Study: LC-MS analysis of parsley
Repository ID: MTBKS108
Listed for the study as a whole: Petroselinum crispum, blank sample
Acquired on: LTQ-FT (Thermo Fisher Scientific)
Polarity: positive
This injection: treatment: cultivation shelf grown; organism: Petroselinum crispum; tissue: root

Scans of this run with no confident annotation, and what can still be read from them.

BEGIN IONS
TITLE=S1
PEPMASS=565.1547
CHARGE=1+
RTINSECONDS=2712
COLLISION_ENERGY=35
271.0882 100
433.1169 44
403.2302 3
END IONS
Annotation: Ion formula probably C26H29O14+. This scan alone may not settle the call. Much of the strong signal is not assigned to this ion.

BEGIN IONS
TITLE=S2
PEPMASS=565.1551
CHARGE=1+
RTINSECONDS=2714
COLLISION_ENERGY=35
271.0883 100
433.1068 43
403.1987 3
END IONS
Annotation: Ion formula probably C26H29O14+. This scan alone may not settle the call. Much of the strong signal is not assigned to this ion.

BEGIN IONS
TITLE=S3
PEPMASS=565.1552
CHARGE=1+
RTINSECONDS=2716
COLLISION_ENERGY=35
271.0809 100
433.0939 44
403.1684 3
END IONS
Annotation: Ion formula probably C26H29O14+. Estimated probability 0.85.
Peak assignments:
271.0809 C12H15O7+

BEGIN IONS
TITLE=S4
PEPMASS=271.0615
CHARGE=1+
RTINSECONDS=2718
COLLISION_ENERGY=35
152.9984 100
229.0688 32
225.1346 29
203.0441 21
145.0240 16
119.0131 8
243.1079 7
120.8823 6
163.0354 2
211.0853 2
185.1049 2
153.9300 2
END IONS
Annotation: Ion formula probably C15H11O5+. Possibly formed in the source.

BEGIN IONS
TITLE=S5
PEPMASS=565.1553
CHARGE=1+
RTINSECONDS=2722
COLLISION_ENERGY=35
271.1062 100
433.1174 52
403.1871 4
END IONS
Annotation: Ion formula probably C26H29O14+. This scan alone may not settle the call. Much of the strong signal is not assigned to this ion.

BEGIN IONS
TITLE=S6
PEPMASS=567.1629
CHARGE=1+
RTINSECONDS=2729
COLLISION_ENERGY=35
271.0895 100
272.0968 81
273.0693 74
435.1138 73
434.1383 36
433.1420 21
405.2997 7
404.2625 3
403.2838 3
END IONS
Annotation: Ion formula probably C26H29O14+. What was isolated is the M+2 isotope of that ion.

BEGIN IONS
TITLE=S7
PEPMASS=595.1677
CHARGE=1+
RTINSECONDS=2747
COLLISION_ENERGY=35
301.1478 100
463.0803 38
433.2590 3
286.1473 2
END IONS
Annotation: Composition C27H31O15+; not identified further. This scan alone may not settle the call.

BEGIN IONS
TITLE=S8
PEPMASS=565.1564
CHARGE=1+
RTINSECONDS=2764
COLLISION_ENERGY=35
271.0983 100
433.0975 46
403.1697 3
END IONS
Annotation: Ion formula probably C26H29O14+. This scan alone may not settle the call.

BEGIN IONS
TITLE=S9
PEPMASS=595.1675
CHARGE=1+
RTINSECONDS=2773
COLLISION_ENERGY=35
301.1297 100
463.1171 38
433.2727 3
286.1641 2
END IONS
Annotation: Composition C27H31O15+; not identified further. This scan alone may not settle the call.

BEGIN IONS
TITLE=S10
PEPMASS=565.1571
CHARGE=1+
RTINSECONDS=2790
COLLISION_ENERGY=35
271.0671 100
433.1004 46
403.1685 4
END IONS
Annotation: Ion formula probably C26H29O14+. This scan alone may not settle the call. Estimated probability 0.88.
Chance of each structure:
Apiin, O=c1cc(-c2ccc(O)cc2)oc2cc(OC3OC(CO)C(O)C(O)C3OC3OCC(O)(CO)C3O)cc(O)c12 as [M+H]+ (0.21)
Pelargonidin 3-lathyroside, OCC1OC(Oc2cc3c(O)cc(O)cc3[o+]c2-c2ccc(O)cc2)C(OC2OCC(O)C(O)C2O)C(O)C1O as [M]+ (0.04)
other (0.75)
Peak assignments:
271.0671 C8H15O10+

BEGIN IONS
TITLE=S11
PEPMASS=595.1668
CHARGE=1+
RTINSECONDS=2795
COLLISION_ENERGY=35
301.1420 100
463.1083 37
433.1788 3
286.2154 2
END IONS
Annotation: Composition C27H31O15+; not identified further. This scan alone may not settle the call.

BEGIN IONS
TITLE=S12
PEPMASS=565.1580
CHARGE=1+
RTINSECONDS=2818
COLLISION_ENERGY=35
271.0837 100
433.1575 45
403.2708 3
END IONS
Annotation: Ion formula probably C26H29O14+. This scan alone may not settle the call.

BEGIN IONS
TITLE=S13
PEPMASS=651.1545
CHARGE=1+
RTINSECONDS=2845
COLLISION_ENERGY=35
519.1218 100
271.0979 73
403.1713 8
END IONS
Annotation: Ion formula probably C29H31O17+. This scan alone may not settle the call. Much of the strong signal is not assigned to this ion.

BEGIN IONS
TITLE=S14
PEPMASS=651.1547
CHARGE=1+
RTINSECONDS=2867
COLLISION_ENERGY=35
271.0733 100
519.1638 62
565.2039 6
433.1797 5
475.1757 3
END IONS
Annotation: Ion formula probably C29H31O17+. This scan alone may not settle the call.

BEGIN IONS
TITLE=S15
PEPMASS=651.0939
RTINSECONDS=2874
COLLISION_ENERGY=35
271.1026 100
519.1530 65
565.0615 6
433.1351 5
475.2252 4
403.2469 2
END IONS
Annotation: Ranked ion formulas (unconfirmed): C20H29KN4O16P+ (score 0.57, explains 88%). The first would be C20H29N4O16P as [M+K]+. The spectrum may be mixed.
